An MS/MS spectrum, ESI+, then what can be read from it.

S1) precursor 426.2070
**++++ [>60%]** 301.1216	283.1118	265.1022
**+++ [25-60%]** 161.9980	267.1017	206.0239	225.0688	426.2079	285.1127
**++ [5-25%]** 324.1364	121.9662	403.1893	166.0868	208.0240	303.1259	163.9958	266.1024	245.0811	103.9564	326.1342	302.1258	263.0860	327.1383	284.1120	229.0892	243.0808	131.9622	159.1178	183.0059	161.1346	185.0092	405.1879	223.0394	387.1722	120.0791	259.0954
Small ions: 166.0868 C9H12NO2+. Retention 0.5 min.

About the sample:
Species: Citrus sinensis
Acquired on: maXis 4G
Preparation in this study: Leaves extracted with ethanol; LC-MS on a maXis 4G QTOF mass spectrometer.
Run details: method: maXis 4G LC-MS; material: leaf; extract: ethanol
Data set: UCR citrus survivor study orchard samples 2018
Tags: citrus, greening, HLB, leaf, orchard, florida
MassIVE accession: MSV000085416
